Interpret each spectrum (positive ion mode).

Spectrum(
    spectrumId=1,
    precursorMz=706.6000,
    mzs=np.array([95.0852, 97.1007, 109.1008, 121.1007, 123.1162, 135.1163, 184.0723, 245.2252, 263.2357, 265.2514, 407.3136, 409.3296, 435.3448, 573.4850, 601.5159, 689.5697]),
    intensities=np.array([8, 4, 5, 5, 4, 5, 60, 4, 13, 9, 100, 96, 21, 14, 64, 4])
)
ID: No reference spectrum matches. Formula: undetermined. Fragments with one fitting formula: 109.1008 C8H13+, 95.0852 C7H11+. RT 3696 s.

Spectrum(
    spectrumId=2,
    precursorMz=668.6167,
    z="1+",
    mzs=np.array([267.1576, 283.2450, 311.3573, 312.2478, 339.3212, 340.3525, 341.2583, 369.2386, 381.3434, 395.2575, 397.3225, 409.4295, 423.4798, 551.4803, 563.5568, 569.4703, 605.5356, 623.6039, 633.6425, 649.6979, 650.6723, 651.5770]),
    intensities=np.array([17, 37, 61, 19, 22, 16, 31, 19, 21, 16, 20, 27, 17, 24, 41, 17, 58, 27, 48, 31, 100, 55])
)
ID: Ion formula probably C41H82NO5+. RT 3698 s.

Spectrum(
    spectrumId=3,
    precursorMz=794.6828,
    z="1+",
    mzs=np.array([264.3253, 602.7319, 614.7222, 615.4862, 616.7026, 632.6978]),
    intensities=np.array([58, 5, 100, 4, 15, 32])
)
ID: Composition C48H92NO7+; not identified further. A better scan would help confirm this. Some main peaks are unassigned, so the spectrum may be mixed. RT 3704 s.

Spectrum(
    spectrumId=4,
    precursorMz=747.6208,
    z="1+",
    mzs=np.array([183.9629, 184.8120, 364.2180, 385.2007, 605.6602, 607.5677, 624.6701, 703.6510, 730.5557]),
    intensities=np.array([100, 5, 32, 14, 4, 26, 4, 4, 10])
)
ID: Ion formula probably C45H83N2O6+. Another ion of the same compound would help confirm this. Some main peaks are unassigned, so the spectrum may be mixed. RT 3705 s.

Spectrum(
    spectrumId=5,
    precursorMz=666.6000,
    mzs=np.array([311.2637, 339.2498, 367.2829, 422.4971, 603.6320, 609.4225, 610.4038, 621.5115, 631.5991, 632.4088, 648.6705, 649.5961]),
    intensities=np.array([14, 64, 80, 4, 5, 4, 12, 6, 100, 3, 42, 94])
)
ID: Ion formula probably C41H80NO5+. RT 3707 s.

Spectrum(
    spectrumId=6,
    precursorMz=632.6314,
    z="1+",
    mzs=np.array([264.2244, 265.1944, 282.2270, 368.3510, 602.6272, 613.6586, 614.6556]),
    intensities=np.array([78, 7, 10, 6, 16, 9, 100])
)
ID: Composition C42H82NO2+; not identified further. A better scan would help confirm this. Some main peaks are unassigned, so the spectrum may be mixed. RT 3709 s.

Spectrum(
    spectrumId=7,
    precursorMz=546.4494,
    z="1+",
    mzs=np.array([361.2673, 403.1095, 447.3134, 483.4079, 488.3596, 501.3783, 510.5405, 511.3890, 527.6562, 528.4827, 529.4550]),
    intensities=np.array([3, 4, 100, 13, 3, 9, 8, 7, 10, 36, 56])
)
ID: Composition C34H60NO4+; not identified further. A better scan would help confirm this. Some main peaks are unassigned, so the spectrum may be mixed. RT 3710 s.

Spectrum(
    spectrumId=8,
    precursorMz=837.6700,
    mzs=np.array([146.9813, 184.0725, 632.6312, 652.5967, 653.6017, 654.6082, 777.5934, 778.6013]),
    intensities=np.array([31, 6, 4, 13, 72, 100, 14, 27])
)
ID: A weak lead: SM 42:2;O2, C47H93N2O6P, [M+Na]+. The selected precursor is its M+2 isotope peak. Confidence 0.56. RT 3710 s.

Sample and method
Sample origin: Mus musculus
MS platform: LTQ Orbitrap Velos
Preparation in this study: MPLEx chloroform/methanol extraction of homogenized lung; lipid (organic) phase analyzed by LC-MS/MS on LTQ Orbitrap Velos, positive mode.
Run details: material: lung; method: lipidomics LC-MS/MS positive mode, LTQ Orbitrap Velos; time: 1 days
Project: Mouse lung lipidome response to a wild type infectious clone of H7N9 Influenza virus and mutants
